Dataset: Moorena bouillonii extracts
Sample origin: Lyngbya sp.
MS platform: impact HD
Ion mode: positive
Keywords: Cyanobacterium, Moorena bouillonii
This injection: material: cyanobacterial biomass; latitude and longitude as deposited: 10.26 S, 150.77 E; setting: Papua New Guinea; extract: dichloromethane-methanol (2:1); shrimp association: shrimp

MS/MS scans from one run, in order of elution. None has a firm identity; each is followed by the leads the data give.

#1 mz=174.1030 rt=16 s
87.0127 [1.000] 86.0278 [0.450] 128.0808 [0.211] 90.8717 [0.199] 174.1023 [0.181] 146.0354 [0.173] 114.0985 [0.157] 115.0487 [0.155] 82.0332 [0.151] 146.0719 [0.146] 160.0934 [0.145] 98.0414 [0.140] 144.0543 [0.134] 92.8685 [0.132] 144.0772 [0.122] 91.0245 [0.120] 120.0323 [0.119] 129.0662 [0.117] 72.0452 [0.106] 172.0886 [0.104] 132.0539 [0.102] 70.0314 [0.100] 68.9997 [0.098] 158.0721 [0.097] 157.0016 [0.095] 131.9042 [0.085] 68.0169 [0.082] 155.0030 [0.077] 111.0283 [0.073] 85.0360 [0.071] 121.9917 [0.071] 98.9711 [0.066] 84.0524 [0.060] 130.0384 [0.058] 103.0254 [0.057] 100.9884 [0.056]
Mass differences fit C2H4 to 146.0719.

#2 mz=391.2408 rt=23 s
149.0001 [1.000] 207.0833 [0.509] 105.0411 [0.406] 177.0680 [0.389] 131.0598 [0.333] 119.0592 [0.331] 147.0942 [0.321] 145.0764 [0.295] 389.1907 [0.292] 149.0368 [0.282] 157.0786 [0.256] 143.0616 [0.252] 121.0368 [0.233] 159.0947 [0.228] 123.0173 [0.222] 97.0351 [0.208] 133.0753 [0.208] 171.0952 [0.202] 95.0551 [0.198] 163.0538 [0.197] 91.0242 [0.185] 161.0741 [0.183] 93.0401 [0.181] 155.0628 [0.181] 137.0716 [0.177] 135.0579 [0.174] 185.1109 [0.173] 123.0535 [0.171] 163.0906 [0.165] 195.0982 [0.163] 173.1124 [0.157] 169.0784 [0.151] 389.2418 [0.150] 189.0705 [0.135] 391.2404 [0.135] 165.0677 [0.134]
Low-mass fragments fit 145.0764 C9H9N2+, 131.0598 C8H7N2+.

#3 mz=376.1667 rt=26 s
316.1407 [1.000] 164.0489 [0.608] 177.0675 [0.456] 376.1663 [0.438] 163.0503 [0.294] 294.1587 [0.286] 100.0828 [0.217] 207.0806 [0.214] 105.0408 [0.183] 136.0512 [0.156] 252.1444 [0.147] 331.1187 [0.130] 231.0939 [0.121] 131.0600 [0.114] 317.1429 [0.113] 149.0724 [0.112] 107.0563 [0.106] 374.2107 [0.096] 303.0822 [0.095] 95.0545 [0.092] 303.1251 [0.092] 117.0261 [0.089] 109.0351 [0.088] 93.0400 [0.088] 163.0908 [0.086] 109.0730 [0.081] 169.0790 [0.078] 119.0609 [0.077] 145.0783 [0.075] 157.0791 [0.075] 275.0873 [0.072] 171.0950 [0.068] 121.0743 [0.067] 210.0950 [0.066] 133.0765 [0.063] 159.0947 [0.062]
Low-mass fragments fit 133.0765 C8H9N2+, 131.0600 C8H7N2+, 119.0609 C7H7N2+.

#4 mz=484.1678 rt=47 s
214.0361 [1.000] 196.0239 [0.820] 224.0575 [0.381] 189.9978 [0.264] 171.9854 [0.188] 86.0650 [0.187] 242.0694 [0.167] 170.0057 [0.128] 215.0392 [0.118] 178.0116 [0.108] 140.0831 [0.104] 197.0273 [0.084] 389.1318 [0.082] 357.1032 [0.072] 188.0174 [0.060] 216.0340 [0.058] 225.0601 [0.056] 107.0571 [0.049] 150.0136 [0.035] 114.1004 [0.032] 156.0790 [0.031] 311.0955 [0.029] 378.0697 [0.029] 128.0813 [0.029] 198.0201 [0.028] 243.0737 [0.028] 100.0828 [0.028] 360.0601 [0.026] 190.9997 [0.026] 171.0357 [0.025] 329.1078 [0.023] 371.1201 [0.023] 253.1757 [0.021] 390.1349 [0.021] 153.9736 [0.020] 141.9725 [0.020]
Unassigned.

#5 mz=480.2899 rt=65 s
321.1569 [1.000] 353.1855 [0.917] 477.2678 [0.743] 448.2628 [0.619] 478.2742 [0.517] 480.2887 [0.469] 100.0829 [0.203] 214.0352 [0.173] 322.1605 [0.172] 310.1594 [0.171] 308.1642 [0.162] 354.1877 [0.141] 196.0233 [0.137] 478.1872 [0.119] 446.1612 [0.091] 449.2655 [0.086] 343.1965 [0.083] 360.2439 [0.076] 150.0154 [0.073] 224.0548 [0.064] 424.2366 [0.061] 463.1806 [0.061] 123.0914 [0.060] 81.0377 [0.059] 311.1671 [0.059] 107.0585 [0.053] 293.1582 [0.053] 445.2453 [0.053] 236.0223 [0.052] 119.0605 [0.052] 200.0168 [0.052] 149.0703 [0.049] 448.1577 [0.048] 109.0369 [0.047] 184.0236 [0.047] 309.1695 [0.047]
Mass differences fit CH4O to 448.2628. Low-mass fragments fit 123.0914 C7H11N2+, 119.0605 C7H7N2+.

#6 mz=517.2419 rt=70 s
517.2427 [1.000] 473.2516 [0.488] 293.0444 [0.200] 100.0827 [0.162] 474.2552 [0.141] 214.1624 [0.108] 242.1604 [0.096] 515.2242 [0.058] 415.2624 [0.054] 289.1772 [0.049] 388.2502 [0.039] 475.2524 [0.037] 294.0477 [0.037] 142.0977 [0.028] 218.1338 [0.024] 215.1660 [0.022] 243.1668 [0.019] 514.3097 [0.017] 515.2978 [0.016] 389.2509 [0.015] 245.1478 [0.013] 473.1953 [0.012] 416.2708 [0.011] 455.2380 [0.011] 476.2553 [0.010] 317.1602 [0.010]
Mass differences fit CO2 to 473.2516. Low-mass fragments fit 142.0977 C6H12N3O+.

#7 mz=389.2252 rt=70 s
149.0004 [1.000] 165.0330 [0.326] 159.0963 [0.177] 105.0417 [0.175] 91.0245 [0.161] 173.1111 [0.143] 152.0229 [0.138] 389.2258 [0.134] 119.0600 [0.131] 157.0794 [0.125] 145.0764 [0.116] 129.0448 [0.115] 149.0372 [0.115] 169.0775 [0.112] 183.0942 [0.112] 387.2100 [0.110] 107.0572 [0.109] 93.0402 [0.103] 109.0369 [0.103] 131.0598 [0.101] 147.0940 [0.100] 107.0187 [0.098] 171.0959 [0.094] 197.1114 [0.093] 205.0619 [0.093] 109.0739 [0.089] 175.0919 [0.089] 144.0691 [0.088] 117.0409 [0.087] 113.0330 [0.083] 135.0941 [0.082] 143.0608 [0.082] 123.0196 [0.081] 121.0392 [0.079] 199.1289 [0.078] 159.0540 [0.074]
Low-mass fragments fit 145.0764 C9H9N2+, 143.0608 C9H7N2+, 131.0598 C8H7N2+, 129.0448 C8H5N2+, 119.0600 C7H7N2+.

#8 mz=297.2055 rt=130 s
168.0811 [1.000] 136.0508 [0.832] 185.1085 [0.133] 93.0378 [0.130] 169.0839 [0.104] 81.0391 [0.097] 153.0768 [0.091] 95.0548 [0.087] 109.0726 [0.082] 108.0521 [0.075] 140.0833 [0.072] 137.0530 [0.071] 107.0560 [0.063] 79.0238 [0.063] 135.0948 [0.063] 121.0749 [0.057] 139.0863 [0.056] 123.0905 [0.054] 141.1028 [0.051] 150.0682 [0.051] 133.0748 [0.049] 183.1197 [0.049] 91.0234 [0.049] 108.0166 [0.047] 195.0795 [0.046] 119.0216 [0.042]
No annotation.

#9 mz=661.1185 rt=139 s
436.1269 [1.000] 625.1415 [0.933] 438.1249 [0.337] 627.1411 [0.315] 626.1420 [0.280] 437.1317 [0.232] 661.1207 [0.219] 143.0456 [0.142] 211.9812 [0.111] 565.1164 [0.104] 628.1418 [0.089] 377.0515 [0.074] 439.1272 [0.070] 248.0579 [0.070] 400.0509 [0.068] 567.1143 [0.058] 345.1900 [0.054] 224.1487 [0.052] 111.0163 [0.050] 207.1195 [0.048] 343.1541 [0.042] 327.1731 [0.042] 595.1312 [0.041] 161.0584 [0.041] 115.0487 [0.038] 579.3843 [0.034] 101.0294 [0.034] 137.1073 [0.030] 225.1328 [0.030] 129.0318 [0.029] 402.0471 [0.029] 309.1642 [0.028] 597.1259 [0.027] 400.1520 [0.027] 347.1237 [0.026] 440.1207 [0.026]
Mass differences fit HCl to 625.1415. Low-mass fragments fit 143.0456 C5H7N2O3+.

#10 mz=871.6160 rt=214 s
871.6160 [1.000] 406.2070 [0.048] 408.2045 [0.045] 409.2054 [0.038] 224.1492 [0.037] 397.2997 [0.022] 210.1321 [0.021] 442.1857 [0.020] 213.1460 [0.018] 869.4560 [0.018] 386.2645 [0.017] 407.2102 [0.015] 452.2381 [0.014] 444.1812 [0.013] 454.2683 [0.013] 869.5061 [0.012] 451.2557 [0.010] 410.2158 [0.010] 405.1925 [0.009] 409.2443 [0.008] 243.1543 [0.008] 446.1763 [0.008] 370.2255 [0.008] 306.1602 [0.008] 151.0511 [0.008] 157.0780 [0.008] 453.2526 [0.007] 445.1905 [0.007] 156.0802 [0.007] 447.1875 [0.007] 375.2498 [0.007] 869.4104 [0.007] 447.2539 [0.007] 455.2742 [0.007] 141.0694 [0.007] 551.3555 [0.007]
Low-mass fragments fit 156.0802 C11H10N+, 141.0694 C11H9+.

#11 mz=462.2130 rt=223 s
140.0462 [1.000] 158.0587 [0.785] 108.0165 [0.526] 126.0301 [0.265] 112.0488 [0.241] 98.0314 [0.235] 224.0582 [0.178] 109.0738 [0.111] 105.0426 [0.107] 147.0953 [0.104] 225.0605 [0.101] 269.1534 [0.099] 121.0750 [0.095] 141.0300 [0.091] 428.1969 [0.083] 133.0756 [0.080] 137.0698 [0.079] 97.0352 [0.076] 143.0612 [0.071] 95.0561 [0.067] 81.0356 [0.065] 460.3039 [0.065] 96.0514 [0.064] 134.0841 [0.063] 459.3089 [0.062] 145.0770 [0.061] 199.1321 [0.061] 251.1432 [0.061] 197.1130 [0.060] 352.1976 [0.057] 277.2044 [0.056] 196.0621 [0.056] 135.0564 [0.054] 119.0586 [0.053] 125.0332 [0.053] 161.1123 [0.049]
Low-mass fragments fit 141.0300 C5H5N2O3+, 133.0756 C8H9N2+.

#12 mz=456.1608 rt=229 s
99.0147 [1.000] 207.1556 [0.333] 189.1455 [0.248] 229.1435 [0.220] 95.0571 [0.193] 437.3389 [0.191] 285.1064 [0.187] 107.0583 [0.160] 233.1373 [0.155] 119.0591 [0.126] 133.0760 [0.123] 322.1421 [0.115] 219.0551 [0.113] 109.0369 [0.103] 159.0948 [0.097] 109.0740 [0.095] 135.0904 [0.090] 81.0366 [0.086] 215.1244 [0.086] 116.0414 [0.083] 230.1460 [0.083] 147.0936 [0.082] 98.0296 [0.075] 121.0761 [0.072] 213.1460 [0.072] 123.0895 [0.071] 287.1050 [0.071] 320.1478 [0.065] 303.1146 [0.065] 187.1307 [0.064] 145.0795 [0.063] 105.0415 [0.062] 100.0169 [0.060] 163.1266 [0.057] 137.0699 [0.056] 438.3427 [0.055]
Low-mass fragments fit 133.0760 C8H9N2+, 121.0761 C7H9N2+.

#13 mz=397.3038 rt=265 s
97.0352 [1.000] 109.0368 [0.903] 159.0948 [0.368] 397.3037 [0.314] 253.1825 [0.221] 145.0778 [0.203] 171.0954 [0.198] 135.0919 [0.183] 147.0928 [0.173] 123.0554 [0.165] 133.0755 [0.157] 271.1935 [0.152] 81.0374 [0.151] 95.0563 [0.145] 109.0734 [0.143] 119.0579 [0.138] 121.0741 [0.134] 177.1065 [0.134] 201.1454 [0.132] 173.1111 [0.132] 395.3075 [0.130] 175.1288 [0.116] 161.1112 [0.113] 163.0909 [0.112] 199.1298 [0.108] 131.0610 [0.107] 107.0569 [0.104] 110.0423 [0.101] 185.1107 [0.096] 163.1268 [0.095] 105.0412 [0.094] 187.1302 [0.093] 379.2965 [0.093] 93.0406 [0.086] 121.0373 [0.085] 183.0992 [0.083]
Low-mass fragments fit 135.0919 C8H11N2+, 133.0755 C8H9N2+, 131.0610 C8H7N2+, 123.0554 C6H7N2O+.

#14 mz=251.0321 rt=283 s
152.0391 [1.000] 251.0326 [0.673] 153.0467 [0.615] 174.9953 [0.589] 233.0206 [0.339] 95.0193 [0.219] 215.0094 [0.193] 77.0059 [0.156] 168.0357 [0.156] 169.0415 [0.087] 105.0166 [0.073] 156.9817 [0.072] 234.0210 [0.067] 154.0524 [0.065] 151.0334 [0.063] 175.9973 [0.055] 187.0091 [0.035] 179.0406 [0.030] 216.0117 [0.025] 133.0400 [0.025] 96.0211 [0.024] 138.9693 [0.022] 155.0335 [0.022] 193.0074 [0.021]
Mass differences fit H2O to 233.0206, 2 H2O to 215.0094.

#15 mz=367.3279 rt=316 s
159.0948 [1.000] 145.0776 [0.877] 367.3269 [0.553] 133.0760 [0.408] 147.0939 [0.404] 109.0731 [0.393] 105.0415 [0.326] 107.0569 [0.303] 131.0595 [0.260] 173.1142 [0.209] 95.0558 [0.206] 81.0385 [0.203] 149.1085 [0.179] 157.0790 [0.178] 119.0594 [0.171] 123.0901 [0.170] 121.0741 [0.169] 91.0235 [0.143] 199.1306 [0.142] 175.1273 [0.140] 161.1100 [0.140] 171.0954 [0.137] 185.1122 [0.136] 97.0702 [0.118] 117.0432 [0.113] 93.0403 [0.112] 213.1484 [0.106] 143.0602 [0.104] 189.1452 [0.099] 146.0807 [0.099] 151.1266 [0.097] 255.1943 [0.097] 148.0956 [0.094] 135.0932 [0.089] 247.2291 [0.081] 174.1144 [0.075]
Low-mass fragments fit 143.0602 C9H7N2+, 133.0760 C8H9N2+.

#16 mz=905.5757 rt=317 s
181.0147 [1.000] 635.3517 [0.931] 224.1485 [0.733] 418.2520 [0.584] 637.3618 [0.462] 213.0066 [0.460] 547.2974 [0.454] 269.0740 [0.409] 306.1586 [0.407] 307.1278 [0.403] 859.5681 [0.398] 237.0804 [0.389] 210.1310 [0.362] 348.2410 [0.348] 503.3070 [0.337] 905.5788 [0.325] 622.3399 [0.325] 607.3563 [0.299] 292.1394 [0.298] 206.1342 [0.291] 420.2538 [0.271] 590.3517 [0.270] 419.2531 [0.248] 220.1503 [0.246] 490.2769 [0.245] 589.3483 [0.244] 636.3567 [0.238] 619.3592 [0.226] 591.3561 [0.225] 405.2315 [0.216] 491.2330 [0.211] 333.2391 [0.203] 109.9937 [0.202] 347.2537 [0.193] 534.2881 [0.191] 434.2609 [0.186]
Mass differences fit CH2O2 to 859.5681.
